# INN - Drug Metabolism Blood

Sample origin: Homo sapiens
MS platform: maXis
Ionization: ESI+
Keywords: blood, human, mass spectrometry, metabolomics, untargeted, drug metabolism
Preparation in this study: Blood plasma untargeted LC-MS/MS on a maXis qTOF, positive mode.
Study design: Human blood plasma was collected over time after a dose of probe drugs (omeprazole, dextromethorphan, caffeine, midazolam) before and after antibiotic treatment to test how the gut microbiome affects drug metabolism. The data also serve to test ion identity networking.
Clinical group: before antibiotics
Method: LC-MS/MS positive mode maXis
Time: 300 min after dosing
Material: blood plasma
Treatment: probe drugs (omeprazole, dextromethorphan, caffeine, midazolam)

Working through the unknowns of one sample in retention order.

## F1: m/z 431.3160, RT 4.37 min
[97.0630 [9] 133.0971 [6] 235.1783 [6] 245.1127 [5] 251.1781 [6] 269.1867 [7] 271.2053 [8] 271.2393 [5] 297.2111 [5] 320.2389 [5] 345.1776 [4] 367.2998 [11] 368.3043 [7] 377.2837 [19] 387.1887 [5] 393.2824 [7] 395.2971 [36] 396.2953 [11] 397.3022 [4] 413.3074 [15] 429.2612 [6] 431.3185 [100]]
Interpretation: Mass differences fit 3 H2O to 377.2837, CH2O2 + H2O to 367.2998. No formula scored well. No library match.

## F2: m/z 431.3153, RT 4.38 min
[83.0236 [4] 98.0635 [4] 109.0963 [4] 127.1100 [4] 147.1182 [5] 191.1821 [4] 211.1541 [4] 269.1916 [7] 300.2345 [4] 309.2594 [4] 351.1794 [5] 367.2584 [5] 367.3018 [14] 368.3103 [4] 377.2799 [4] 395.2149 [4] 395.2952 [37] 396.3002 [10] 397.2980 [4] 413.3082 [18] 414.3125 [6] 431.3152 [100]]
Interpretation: The ion is C27H43O4+.

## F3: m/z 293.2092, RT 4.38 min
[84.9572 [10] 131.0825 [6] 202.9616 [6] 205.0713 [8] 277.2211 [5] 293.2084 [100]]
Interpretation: Ion formula probably C16H30NaO3+. This ion alone may not settle the call.

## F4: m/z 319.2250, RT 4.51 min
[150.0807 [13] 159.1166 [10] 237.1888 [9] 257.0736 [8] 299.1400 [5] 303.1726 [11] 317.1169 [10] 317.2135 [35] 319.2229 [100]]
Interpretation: Ion formula probably C20H31O3+. This scan alone may not settle the call.

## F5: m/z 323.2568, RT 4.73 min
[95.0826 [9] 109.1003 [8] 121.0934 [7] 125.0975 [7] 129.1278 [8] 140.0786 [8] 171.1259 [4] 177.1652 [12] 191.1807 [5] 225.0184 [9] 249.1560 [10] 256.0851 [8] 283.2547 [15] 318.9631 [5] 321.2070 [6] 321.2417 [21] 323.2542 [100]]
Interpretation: Ion formula probably C20H35O3+. The call may need more than this one scan.

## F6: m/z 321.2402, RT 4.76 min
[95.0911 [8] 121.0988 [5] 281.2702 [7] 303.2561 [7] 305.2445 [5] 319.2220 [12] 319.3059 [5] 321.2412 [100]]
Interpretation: Ion formula probably C20H33O3+. This scan alone may not settle the call.

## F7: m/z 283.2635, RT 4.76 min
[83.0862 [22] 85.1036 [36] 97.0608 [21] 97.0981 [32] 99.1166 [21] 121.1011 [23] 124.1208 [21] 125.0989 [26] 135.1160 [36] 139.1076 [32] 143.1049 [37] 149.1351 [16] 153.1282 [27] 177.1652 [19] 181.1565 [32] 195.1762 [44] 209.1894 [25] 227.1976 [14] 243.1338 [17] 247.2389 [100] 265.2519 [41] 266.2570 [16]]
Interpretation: The ion is C18H35O2+.

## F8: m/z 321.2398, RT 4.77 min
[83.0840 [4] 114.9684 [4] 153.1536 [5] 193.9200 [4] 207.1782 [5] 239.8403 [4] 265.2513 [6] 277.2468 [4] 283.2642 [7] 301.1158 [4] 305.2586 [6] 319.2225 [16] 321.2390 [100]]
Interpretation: Ion formula probably C20H33O3+. This scan alone may not settle the call.

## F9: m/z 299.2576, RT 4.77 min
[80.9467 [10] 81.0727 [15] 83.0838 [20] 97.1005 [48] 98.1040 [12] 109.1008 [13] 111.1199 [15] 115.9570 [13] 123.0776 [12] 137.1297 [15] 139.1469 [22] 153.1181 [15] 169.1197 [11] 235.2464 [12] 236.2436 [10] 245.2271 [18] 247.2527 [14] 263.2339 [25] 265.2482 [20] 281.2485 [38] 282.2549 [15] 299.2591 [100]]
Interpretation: Fragments with one fitting formula: 139.1469 C10H19+, 109.1008 C8H13+, 97.1005 C7H13+. No formula scored well. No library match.

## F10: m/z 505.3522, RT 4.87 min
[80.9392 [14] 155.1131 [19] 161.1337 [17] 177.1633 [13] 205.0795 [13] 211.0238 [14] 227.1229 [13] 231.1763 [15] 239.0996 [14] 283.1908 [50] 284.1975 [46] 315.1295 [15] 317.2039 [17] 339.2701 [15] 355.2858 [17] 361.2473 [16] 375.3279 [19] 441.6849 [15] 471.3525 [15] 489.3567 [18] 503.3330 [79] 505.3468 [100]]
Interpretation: Ion formula probably C28H50NaO6+. This scan alone may not settle the call.

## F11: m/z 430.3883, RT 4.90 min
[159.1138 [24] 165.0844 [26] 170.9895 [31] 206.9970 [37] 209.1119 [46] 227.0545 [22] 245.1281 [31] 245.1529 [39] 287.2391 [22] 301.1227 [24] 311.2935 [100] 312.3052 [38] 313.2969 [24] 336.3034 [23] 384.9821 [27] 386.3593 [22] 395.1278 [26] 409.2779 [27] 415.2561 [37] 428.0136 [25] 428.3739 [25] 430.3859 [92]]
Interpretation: Ion formula probably C25H52NO4+.

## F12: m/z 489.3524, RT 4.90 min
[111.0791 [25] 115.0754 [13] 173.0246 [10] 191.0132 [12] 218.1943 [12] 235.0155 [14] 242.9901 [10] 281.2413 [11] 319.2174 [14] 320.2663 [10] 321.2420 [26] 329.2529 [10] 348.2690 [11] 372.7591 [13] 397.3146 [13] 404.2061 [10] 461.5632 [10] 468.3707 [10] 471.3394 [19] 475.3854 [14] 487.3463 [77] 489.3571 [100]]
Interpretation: Mass differences fit H2O to 471.3394. Fragments with one fitting formula: 115.0754 C6H11O2+. No formula scored well. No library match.

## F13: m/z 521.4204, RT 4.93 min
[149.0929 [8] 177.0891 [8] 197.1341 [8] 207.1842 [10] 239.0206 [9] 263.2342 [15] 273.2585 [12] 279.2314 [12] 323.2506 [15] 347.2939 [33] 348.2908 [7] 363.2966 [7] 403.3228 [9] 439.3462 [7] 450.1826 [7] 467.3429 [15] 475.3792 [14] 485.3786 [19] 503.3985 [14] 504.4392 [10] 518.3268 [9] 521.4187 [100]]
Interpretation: Ion formula probably C32H57O5+.

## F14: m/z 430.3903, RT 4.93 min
[107.0458 [8] 115.0753 [9](C6H11O2+) 165.0896 [8](C10H13O2+) 176.0870 [6] 185.1202 [13] 245.2178 [8] 266.2214 [7] 282.2448 [8] 311.2928 [100](C20H39O2+ loss of C5H13NO2) 312.2922 [9] 319.1194 [9] 330.0789 [7] 343.2242 [13] 348.8506 [7] 355.7921 [9] 357.2077 [7] 367.2832 [9] 373.1808 [9] 402.2491 [11] 413.2979 [11] 428.3222 [16] 430.3895 [40](precursor)]
Interpretation: Ion formula probably C25H52NO4+. This scan alone may not settle the call. (p = 0.79)

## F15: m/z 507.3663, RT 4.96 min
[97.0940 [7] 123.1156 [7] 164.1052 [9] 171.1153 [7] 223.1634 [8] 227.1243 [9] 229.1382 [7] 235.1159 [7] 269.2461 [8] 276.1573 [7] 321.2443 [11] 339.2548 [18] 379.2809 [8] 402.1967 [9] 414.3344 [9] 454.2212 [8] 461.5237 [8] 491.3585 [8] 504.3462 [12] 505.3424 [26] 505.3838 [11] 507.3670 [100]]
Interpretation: Fragments with one fitting formula: 171.1153 C13H15+, 123.1156 C9H15+. No formula scored well. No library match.
